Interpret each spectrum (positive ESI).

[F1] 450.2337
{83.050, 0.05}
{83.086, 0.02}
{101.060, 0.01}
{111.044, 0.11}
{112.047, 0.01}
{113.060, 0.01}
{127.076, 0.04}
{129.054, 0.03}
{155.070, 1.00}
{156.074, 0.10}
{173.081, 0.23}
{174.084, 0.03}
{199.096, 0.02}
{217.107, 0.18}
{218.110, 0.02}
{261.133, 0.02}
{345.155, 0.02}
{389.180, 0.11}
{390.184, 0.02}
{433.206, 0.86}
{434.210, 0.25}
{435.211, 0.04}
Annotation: [M+NH4]+ of C20H32O10, probably 1,4,7,14,17,20-hexaoxacyclohexacosane-8,13,21,26-tetrone, O=C1CCCCC(=O)OCCOCCOC(=O)CCCCC(=O)OCCOCCO1. Estimated probability 0.74. tR 523 s.
Peak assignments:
- 83.050 = C5H7O+
- 111.044 = C6H7O2+
- 127.076 = C7H11O2+
- 155.070 = C8H11O3+
- 173.081 = C8H13O4+
- 217.107 = C10H17O5+
- 389.180 = C18H29O9+ (C2H7NO lost)
- 433.206 = C20H33O10+ (NH3 lost)
Structure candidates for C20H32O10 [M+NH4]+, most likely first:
- 1,4,7,14,17,20-hexaoxacyclohexacosane-8,13,21,26-tetrone, O=C1CCCCC(=O)OCCOCCOC(=O)CCCCC(=O)OCCOCCO1 (74%)
- not listed (26%)

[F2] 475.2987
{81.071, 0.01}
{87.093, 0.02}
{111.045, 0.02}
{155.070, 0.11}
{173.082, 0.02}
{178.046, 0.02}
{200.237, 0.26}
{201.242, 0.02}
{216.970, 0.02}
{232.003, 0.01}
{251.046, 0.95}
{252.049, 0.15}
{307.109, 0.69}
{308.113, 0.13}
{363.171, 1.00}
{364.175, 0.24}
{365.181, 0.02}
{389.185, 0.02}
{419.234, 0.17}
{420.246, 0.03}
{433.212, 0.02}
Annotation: Ion C28H44O4P+, likely [M+H]+ of C28H43O4P; structure open. Likely class: Organic phosphoric acids and derivatives. Estimated probability 0.89. tR 521 s.
Peak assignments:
- 251.046 = C12H12O4P+
- 307.109 = C16H20O4P+
- 363.171 = C20H28O4P+
- 419.234 = C24H36O4P+ (C4H8 lost)
Structure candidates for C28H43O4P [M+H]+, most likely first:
- bis(2,4-ditert-butylphenyl) hydrogen phosphate, CC(C)(C)c1ccc(OP(=O)(O)Oc2ccc(C(C)(C)C)cc2C(C)(C)C)c(C(C)(C)C)c1 (30%)
- bis(2,6-ditert-butylphenyl) hydrogen phosphate, CC(C)(C)c1cccc(C(C)(C)C)c1OP(=O)(O)Oc1c(C(C)(C)C)cccc1C(C)(C)C (7%)
- CC(C)(C)CC(C)(C)c1ccc(OP(=O)(O)Oc2ccc(C(C)(C)CC(C)(C)C)cc2)cc1 (4%)
- bis(3,5-ditert-butylphenyl) hydrogen phosphate, CC(C)(C)c1cc(OP(=O)(O)Oc2cc(C(C)(C)C)cc(C(C)(C)C)c2)cc(C(C)(C)C)c1 (3%)
- not listed (56%)

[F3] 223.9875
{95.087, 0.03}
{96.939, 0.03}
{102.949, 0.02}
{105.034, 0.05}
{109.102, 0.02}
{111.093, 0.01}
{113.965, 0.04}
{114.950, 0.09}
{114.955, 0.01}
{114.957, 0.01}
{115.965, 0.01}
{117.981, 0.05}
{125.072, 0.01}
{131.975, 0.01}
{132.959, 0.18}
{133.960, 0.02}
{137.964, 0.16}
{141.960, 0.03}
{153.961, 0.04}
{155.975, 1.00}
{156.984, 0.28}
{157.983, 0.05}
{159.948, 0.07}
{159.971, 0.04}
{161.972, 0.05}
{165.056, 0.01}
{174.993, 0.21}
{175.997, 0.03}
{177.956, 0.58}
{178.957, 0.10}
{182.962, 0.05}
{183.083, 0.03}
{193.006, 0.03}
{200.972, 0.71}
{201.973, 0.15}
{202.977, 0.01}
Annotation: Reads as inorganic or metal-containing ion. Estimated probability 0.80. tR 523 s.

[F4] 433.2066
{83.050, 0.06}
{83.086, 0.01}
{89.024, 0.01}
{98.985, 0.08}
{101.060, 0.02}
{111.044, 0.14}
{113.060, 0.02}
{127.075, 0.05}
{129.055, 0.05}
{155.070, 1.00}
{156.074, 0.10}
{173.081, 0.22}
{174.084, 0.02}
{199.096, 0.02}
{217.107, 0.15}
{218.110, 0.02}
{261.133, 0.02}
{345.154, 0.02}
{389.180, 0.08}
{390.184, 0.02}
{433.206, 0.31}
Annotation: Tentatively 1,4,7,14,17,20-hexaoxacyclohexacosane-8,13,21,26-tetrone, O=C1CCCCC(=O)OCCOCCOC(=O)CCCCC(=O)OCCOCCO1 (C20H32O10, [M+H]+). Likely class: Carboxylic acids and derivatives. Estimated probability 0.67. tR 522 s.
Peak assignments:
- 83.050 = C5H7O+
- 111.044 = C6H7O2+
- 127.075 = C7H11O2+
- 129.055 = C6H9O3+
- 155.070 = C8H11O3+
- 173.081 = C8H13O4+
- 217.107 = C10H17O5+
- 389.180 = C18H29O9+ (C2H4O lost)
- 433.206 = precursor
Structure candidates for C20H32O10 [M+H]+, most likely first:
- 1,4,7,14,17,20-hexaoxacyclohexacosane-8,13,21,26-tetrone, O=C1CCCCC(=O)OCCOCCOC(=O)CCCCC(=O)OCCOCCO1 (67%)
- not listed (33%)

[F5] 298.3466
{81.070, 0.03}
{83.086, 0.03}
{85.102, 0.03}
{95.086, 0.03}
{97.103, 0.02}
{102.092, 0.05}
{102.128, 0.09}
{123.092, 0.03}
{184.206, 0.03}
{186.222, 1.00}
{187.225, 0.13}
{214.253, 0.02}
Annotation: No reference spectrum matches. Ranked ion formulas (unconfirmed): C20H44N+ 0.70. Under C20H44N+: peaks explained: 186.222 C12H28N+, 102.128 C6H16N+. tR 521 s.

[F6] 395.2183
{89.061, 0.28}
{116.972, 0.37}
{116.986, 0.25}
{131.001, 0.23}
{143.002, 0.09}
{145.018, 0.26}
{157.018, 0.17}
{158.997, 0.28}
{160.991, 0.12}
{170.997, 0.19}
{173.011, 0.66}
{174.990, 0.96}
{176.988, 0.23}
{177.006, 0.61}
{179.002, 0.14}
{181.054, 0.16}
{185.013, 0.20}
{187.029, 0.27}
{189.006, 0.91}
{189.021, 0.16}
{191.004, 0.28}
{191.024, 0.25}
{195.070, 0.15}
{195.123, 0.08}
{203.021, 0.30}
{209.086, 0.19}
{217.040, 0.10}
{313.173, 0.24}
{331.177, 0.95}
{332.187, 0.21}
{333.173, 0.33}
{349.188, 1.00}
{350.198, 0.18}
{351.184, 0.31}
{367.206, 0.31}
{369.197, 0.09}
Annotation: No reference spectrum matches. No formula scored well. Precursor loses CH3NO to 350.198. Small ions: 89.061 C4H9O2+. Commonly read as 89.061 (polyethylene glycol unit), though other structures fit. tR 519 s.

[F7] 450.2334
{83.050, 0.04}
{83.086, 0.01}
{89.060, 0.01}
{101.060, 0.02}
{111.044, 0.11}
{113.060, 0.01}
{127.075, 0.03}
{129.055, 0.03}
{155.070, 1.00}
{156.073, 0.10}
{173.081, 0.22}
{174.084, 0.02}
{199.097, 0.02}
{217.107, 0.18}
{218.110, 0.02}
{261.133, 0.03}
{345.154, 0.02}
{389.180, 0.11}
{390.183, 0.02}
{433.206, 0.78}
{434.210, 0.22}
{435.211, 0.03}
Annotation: [M+NH4]+ of C20H32O10, probably 1,4,7,14,17,20-hexaoxacyclohexacosane-8,13,21,26-tetrone, O=C1CCCCC(=O)OCCOCCOC(=O)CCCCC(=O)OCCOCCO1. Estimated probability 0.74. tR 517 s.
Peak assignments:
- 111.044 = C6H7O2+
- 155.070 = C8H11O3+
- 173.081 = C8H13O4+
- 217.107 = C10H17O5+
- 389.180 = C18H29O9+ (C2H7NO lost)
- 433.206 = C20H33O10+ (NH3 lost)
Structure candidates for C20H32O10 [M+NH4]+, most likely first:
- 1,4,7,14,17,20-hexaoxacyclohexacosane-8,13,21,26-tetrone, O=C1CCCCC(=O)OCCOCCOC(=O)CCCCC(=O)OCCOCCO1 (74%)
- not listed (26%)

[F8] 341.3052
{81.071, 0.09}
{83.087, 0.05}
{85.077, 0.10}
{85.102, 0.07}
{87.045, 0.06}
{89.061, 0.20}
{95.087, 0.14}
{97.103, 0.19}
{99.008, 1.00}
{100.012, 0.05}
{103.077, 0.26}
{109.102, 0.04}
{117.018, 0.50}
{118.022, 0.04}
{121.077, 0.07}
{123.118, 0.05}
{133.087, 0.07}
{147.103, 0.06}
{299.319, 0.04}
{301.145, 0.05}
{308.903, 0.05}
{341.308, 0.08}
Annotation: Tentative composition C21H41O3+. tR 520 s.

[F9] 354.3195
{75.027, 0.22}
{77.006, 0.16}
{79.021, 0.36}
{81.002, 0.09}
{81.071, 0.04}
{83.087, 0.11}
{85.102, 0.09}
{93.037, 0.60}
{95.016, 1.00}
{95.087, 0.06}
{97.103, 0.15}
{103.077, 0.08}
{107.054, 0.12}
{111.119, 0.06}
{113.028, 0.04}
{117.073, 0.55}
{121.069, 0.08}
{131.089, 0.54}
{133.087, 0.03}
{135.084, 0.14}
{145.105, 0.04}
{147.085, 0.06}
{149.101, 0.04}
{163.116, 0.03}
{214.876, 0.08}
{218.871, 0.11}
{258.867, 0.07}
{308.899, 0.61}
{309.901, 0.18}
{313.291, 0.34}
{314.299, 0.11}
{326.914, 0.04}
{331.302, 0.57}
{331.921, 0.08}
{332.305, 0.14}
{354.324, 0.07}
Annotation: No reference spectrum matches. No formula scored well. Small ions: 111.119 C8H15+, 97.103 C7H13+, 95.087 C7H11+, 85.102 C6H13+, 83.087 C6H11+. tR 521 s.

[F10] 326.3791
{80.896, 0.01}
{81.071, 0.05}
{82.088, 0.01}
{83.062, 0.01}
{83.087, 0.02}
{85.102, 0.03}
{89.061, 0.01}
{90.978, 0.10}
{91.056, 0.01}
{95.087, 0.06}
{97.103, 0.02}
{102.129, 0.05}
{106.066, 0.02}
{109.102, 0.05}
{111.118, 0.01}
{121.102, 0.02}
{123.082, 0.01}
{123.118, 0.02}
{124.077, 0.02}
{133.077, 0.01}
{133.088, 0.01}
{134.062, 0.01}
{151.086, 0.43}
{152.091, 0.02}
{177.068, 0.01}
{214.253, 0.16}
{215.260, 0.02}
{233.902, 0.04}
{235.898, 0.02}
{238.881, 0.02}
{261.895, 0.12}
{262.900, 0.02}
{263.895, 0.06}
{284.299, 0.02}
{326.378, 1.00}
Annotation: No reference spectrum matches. No formula scored well. Small ions: 123.118 C9H15+, 109.102 C8H13+, 106.066 C7H8N+, 102.129 C6H16N+, 95.087 C7H11+, 85.102 C6H13+, 81.071 C6H9+. tR 522 s.

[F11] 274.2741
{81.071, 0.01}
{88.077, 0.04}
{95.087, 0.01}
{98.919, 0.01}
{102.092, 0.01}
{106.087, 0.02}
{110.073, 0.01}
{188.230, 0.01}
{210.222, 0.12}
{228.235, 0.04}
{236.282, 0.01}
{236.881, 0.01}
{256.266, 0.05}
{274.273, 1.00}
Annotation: The ion is C16H36NO2+. A better scan would help confirm this. Estimated probability 0.94. tR 518 s.
Peak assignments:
- 81.071 = C6H9+
- 95.087 = C7H11+
- 210.222 = C14H28N+ (C2H8O2 lost)
- 228.235 = C14H30NO+ (C2H6O lost)
- 256.266 = C16H34NO+ (H2O lost)
- 274.273 = precursor

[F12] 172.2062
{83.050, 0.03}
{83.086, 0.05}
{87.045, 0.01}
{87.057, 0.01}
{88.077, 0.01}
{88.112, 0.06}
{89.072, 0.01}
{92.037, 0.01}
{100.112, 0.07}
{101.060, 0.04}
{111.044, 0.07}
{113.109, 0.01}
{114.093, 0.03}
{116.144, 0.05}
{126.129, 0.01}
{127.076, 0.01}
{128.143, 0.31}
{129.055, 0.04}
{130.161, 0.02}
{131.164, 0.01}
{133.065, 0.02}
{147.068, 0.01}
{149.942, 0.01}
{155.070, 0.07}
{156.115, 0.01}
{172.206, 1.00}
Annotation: Ion C11H26N+, likely [M+H]+ of C11H25N; structure open. Estimated probability 0.82. tR 520 s.
Peak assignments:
- 83.086 = C6H11+ (C5H15N lost)
- 88.112 = C5H14N+ (C6H12 lost)
- 100.112 = C6H14N+ (C5H12 lost)
- 116.144 = C7H18N+ (C4H8 lost)
- 128.143 = C8H18N+ (C3H8 lost)
- 130.161 = C8H20N+ (C3H6 lost)
- 172.206 = precursor

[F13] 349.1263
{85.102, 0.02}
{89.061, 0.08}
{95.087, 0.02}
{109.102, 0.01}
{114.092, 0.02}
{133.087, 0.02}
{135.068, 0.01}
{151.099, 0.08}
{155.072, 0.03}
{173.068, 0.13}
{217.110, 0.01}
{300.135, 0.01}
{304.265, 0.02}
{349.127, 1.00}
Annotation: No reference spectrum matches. No formula scored well. Small ions: 109.102 C8H13+, 95.087 C7H11+, 89.061 C4H9O2+, 85.102 C6H13+. Commonly read as 89.061 (polyethylene glycol unit), though other structures fit. tR 518 s.

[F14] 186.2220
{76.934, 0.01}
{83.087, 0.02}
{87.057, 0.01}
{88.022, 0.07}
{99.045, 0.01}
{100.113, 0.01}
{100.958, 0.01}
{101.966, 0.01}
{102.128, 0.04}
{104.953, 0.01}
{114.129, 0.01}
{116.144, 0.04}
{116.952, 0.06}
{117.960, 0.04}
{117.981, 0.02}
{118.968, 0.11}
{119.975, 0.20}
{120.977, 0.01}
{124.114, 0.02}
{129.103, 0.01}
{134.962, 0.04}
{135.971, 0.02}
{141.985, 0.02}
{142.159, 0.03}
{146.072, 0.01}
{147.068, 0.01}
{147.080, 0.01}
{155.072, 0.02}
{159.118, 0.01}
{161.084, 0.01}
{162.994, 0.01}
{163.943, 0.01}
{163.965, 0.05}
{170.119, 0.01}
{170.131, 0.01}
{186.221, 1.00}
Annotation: Tentative composition C12H28N+. A better scan would help confirm this. tR 518 s.

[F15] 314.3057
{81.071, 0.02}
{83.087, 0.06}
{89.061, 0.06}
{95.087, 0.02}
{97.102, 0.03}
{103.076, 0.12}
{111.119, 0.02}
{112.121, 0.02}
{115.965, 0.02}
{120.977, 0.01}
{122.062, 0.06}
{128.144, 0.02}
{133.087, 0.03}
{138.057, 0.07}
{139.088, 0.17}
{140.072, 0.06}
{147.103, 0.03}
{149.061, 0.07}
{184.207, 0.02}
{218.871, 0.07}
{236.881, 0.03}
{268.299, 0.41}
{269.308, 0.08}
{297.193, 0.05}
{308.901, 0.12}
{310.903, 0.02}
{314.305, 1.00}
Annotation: Tentative composition C19H40NO2+. The call may need more than this one scan. Estimated probability 0.68. tR 523 s.
Peak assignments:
- 81.071 = C6H9+
- 83.087 = C6H11+
- 95.087 = C7H11+
- 97.102 = C7H13+
- 103.076 = C5H11O2+
- 111.119 = C8H15+
- 128.144 = C8H18N+
- 184.207 = C12H26N+
- 268.299 = C18H38N+ (CH2O2 lost)
- 314.305 = precursor
Structure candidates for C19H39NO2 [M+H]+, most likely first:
- CCCCCCCCCCCC(NCCCCCC)C(=O)O (in silico) (10%)
- not listed (90%)

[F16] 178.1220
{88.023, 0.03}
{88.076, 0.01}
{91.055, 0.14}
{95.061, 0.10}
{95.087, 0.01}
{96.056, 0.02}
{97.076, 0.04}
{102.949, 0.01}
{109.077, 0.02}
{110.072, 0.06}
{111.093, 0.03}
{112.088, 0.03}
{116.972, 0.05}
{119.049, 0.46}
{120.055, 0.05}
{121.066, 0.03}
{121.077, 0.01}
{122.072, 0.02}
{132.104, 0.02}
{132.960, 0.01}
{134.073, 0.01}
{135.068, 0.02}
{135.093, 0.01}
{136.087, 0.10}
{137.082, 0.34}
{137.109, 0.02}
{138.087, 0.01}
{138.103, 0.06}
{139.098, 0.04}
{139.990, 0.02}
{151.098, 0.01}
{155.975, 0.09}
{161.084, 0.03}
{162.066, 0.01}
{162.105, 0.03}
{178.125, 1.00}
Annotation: Tentative composition C11H16NO+. A better scan would help confirm this. tR 523 s.

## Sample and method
Species: Homo sapiens
Acquired on: Q Exactive
Study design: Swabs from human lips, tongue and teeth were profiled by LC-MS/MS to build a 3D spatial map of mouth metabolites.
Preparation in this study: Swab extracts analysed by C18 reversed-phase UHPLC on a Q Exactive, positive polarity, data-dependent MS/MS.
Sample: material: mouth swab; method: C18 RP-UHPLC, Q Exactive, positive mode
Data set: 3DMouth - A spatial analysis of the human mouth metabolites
